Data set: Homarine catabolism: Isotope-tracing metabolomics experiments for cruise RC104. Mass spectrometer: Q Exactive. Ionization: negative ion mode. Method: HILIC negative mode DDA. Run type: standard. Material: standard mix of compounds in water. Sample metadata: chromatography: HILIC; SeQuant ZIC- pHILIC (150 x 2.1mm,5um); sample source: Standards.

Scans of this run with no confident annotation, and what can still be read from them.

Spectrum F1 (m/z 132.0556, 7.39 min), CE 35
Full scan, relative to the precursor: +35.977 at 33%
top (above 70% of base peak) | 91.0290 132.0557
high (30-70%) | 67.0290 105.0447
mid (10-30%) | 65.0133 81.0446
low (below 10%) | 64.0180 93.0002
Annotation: Ion formula probably C7H6N3-. This spectrum alone may not be enough to confirm it. (p = 0.66).
Assigned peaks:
  132.0557 precursor
  105.0447 C6H5N2-
  91.0290 C5H3N2-
  67.0290 C3H3N2-
  65.0133 C3HN2-
  64.0180 C4H2N-

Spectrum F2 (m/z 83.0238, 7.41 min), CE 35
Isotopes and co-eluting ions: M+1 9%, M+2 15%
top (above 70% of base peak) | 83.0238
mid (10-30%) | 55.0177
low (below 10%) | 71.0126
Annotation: C3H3N2O-; most likely C3H4N2O as [M-H]-. No structure assigned.

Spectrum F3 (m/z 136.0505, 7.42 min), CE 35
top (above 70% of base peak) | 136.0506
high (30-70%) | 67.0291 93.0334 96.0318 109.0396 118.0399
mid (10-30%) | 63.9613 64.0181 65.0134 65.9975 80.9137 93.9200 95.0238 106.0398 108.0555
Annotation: C6H6N3O-; most likely C6H7N3O as [M-H]-. No structure assigned. A better scan would help confirm this. (p = 0.78).
Assigned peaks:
  136.0506 precursor
  118.0399 C6H4N3-
  109.0396 C5H5N2O-
  108.0555 C5H6N3-
  106.0398 C5H4N3-
  96.0318 C4H4N2O-•
  95.0238 C4H3N2O-
  67.0291 C3H3N2-
  65.9975 C3NO-
  65.0134 C3HN2-
  64.0181 C4H2N-

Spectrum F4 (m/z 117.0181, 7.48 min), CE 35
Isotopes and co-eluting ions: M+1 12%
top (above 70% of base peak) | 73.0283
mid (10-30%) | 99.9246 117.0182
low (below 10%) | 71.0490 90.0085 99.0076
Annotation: Likely Succinic acid, O=C(O)CCC(=O)O (C4H6O4, [M-H]-). (p = 0.71).
Assigned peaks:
  117.0182 precursor
  99.0076 C4H3O3-
  73.0283 C3H5O2-
Chance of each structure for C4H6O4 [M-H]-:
  Succinic acid, O=C(O)CCC(=O)O 0.71
  not listed 0.29

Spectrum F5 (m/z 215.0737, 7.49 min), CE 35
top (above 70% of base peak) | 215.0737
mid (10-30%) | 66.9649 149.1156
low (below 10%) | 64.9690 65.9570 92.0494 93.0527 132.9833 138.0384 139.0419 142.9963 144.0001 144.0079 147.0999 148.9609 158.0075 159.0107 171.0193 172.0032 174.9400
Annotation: Mass differences fit C4H8 to 159.0107.

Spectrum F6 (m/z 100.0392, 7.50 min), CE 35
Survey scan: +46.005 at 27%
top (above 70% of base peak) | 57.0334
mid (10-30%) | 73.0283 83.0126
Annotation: Mass differences fit NH3 to 83.0126, HCN to 73.0283, HNCO to 57.0334. By mass alone: 83.0126 C4H3O2-, 73.0283 C3H5O2-, 57.0334 C3H5O-.

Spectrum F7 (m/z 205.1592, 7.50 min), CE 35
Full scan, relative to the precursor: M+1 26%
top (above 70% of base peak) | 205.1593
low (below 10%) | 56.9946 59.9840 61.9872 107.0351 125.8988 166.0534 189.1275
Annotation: Ion formula probably C14H21O-.

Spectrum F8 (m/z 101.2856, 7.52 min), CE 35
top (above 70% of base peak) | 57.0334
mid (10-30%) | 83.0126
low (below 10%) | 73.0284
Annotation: No annotation. The spectrum may be mixed.

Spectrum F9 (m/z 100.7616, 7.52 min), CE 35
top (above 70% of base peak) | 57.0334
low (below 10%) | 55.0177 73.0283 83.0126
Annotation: No annotation. The spectrum may be mixed.

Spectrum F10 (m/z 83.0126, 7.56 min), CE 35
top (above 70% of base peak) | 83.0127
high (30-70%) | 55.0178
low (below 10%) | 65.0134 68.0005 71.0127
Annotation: Ion formula probably C4H3O2-. (p = 0.64).
Assigned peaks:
  83.0127 precursor
  55.0178 C3H3O-

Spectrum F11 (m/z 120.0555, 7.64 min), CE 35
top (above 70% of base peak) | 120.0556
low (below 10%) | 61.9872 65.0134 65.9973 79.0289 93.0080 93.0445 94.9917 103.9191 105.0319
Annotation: Mass differences fit HCN to 93.0445. By mass alone: 93.0445 C5H5N2-, 79.0289 C4H3N2-.

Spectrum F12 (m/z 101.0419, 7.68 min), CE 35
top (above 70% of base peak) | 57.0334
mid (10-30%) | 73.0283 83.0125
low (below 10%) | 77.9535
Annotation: No annotation. The spectrum may be mixed.

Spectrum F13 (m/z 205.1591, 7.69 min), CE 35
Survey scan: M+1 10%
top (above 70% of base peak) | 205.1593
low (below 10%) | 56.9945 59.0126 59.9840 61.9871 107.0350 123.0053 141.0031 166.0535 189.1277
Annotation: Ion formula probably C14H21O-. A better scan would help confirm this.

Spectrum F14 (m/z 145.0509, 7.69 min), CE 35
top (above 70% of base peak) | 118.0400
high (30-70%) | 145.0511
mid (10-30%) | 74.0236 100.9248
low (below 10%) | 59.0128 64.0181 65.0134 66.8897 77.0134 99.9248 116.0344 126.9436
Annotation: C7H5N4-; most likely C7H6N4 as [M-H]-. No structure assigned. A better scan would help confirm this. (p = 0.92).
Assigned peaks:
  145.0511 precursor
  118.0400 C6H4N3-
  77.0134 C4HN2-
  65.0134 C3HN2-
  64.0181 C4H2N-

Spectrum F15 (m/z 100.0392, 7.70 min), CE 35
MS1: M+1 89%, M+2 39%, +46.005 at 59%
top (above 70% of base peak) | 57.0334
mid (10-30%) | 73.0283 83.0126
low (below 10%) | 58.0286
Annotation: Mass differences fit NH3 to 83.0126, HCN to 73.0283, HNCO to 57.0334. By mass alone: 83.0126 C4H3O2-, 73.0283 C3H5O2-, 58.0286 C2H4NO-, 57.0334 C3H5O-.

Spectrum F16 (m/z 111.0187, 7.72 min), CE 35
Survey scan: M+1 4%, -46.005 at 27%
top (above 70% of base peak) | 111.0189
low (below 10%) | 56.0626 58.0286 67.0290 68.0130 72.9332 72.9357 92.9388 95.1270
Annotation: Mass differences fit HNCO to 68.0130, CO2 to 67.0290. By mass alone: 68.0130 C3H2NO-, 67.0290 C3H3N2-.
